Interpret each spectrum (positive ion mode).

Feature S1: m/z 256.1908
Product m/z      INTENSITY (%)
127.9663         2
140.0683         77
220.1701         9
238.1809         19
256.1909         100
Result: Ion formula probably C14H26NO3+. Retention time: 108 s.

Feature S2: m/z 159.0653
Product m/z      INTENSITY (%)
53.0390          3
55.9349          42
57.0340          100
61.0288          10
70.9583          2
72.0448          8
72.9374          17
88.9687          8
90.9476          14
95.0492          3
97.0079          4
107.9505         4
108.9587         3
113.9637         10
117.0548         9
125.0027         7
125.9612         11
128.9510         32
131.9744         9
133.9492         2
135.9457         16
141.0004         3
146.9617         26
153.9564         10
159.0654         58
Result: Ion formula probably C7H11O4+. Possibly formed in the source. Retention time: 96 s.

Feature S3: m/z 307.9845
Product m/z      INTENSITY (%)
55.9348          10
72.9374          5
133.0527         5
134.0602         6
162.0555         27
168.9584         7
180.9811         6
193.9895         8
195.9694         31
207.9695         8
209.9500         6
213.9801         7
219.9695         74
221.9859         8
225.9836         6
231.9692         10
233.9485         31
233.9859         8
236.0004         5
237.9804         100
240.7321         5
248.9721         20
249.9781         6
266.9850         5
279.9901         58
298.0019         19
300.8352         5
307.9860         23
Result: Reads as inorganic or metal-containing ion. Confidence 0.80. Retention time: 73 s.

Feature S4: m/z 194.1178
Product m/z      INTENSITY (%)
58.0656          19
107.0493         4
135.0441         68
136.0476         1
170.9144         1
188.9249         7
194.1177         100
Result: [M]+ of C11H16NO2; best candidate, uncertain: (4-carboxyphenyl)methyl-trimethylazanium, C[N+](C)(C)Cc1ccc(C(=O)O)cc1. Confidence 0.58. Retention time: 67 s.
Possible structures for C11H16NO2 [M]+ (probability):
(4-carboxyphenyl)methyl-trimethylazanium, C[N+](C)(C)Cc1ccc(C(=O)O)cc1 (58%)
(3-carboxyphenyl)methyl-trimethylazanium, C[N+](C)(C)Cc1cccc(C(=O)O)c1 (6%)
not listed (36%)
Fragment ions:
194.1177 = C11H16NO2+ precursor
135.0441 = C8H7O2+ loss of C3H9N
107.0493 = C7H7O+ loss of C4H9NO
58.0656 = C3H8N+

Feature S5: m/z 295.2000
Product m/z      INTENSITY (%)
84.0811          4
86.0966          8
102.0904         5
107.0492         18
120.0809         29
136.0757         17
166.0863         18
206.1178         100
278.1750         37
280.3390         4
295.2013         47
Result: Neutral losses: NH3 to 278.1750. Fragments with one fitting formula: 136.0757 C8H10NO+, 120.0809 C8H10N+, 107.0492 C7H7O+, 86.0966 C5H12N+. Retention time: 74 s.

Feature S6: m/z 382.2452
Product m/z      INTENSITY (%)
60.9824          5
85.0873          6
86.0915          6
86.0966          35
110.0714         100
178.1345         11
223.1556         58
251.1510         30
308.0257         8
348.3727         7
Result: [M+H]+ of C18H31N5O4; a weak lead is CCC(C)C(NC(=O)C(NC(=O)C(N)Cc1cnc[nH]1)C(C)CC)C(=O)O or something close to it. Class: Polypeptides. Confidence 0.52. Retention time: 113 s.
Possible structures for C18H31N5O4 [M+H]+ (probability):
CC(C)CC(NC(=O)C(CC(C)C)NC(=O)C(N)Cc1cnc[nH]1)C(=O)O (16%)
CCC(C)C(NC(=O)C(CC(C)C)NC(=O)C(N)Cc1cnc[nH]1)C(=O)O (8%)
CCC(C)C(NC(=O)C(NC(=O)C(N)Cc1cnc[nH]1)C(C)CC)C(=O)O (8%)
CCC(C)C(NC(=O)C(N)Cc1cnc[nH]1)C(=O)NC(CC(C)C)C(=O)O (6%)
not listed (62%)
Fragment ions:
251.1510 = C12H19N4O2+
223.1556 = C11H19N4O+
178.1345 = C10H16N3+
110.0714 = C5H8N3+
86.0966 = C5H12N+

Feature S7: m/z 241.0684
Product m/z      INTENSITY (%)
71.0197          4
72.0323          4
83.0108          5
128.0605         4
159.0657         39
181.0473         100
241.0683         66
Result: [M+Na]+ of C9H14O6; best candidate, uncertain: triacetin, CC(=O)OCC(COC(C)=O)OC(C)=O. Confidence 0.69. Retention time: 123 s.
Possible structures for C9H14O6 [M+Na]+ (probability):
triacetin, CC(=O)OCC(COC(C)=O)OC(C)=O (69%)
not listed (31%)
Fragment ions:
241.0683 = C9H14NaO6+ precursor
181.0473 = C7H10NaO4+ loss of C2H4O2
159.0657 = C7H11O4+ loss of C2H3NaO2
83.0108 = C2H4NaO2+

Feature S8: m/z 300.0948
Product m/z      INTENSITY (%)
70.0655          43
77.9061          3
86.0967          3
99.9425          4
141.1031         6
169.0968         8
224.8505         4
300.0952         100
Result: Fragments with one fitting formula: 141.1031 C7H13N2O+, 86.0967 C5H12N+, 70.0655 C4H8N+. Candidate ion formulas, none certain: C10H14N5O6+, score 0.13; C13H13F3N3O2+, score 0.13. Retention time: 73 s.

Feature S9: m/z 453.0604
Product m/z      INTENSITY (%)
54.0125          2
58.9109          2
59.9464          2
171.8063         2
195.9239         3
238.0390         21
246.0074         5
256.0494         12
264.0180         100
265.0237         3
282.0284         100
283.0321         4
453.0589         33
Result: Candidate ion formulas, none certain: C18H17N2O10S+, score 0.51. The first would be C18H16N2O10S as [M+H]+. Under C18H17N2O10S+: main product ions: 282.0284 C8H12NO8S+, 264.0180 C8H10NO7S+, 246.0074 C8H8NO6S+. Retention time: 73 s.

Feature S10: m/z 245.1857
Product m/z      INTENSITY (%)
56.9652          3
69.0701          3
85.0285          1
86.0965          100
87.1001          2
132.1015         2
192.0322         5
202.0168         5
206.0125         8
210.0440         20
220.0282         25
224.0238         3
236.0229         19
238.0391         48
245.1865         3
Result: Ion C12H25N2O3+, likely [M+H]+ of C12H24N2O3; structure open. Much of the strong signal is not assigned to this ion. Retention time: 75 s.

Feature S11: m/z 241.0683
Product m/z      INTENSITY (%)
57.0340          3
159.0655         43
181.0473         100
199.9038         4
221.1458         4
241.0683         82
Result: [M+Na]+ of C9H14O6, probably triacetin, CC(=O)OCC(COC(C)=O)OC(C)=O. Confidence 0.78. Retention time: 93 s.
Possible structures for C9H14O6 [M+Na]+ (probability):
triacetin, CC(=O)OCC(COC(C)=O)OC(C)=O (78%)
not listed (22%)
Fragment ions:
241.0683 = C9H14NaO6+ precursor
181.0473 = C7H10NaO4+ loss of C2H4O2
159.0655 = C7H11O4+ loss of C2H3NaO2

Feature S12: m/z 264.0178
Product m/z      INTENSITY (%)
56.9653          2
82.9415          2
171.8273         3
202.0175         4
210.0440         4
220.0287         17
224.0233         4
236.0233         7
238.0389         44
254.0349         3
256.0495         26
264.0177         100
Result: Reads as metal adduct ion. Confidence 0.68. Retention time: 72 s.

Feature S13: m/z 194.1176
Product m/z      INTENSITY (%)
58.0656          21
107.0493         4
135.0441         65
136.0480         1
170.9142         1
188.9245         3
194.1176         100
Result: [M]+ of C11H16NO2; best candidate, uncertain: (4-carboxyphenyl)methyl-trimethylazanium, C[N+](C)(C)Cc1ccc(C(=O)O)cc1. Confidence 0.58. Retention time: 97 s.
Possible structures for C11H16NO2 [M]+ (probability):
(4-carboxyphenyl)methyl-trimethylazanium, C[N+](C)(C)Cc1ccc(C(=O)O)cc1 (58%)
(3-carboxyphenyl)methyl-trimethylazanium, C[N+](C)(C)Cc1cccc(C(=O)O)c1 (6%)
not listed (36%)
Fragment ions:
194.1176 = C11H16NO2+ precursor
135.0441 = C8H7O2+ loss of C3H9N
107.0493 = C7H7O+ loss of C4H9NO
58.0656 = C3H8N+

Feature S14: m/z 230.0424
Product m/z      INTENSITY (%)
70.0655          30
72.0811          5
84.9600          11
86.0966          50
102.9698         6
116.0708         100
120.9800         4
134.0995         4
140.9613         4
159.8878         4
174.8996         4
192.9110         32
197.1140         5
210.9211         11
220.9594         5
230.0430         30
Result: Ion formula probably C10H9NNaO4+. Another ion of the same compound would help confirm this. Much of the strong signal is not assigned to this ion. Retention time: 70 s.

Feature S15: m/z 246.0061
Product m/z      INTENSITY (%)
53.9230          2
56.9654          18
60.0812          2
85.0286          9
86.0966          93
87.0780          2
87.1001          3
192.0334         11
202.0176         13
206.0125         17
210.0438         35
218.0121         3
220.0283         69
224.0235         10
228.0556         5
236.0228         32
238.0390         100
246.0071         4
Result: Neutral losses: CO2 to 202.0176. Fragments with one fitting formula: 85.0286 C4H5O2+. Retention time: 78 s.

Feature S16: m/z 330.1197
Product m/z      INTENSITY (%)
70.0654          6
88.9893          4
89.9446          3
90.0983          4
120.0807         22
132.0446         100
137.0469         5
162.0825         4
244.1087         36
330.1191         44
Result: Fragments with one fitting formula: 120.0807 C8H10N+, 70.0654 C4H8N+. Retention time: 109 s.

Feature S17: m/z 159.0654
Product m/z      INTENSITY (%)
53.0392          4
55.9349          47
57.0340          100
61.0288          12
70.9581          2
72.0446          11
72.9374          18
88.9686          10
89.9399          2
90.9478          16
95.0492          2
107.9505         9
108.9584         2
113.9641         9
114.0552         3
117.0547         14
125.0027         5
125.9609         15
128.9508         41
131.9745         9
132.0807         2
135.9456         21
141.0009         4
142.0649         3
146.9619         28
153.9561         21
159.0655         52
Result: Ion formula probably C7H11O4+. Retention time: 66 s.

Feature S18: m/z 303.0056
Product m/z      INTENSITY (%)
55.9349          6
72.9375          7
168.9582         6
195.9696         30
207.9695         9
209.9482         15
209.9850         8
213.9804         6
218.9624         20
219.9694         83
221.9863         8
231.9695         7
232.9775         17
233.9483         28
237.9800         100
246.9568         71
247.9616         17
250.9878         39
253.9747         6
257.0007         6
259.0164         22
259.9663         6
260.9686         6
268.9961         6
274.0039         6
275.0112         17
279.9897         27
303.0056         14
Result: Reads as inorganic or metal-containing ion. Confidence 0.80. Retention time: 75 s.

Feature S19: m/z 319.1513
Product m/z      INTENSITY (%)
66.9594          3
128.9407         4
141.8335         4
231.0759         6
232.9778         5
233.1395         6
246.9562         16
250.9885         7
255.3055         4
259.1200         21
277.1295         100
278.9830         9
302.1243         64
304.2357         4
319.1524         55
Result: Ion formula probably C14H19N6O3+. Confidence 0.77. Retention time: 79 s.
Fragment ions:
319.1524 = C14H19N6O3+ precursor
302.1243 = C14H16N5O3+ loss of NH3
277.1295 = C13H17N4O3+ loss of CH2N2
259.1200 = C13H15N4O2+ loss of CH4N2O
233.1395 = C12H17N4O+ loss of C2H2N2O2
231.0759 = C12H11N2O3+ loss of C2H8N4

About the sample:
Sample origin: Mus musculus
Acquired on: Q Exactive
Extract: methanol-water (1:1)
Method: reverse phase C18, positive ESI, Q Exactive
Study: ABX 3D Mouse Plates 1-16
Tags: 3DMouse
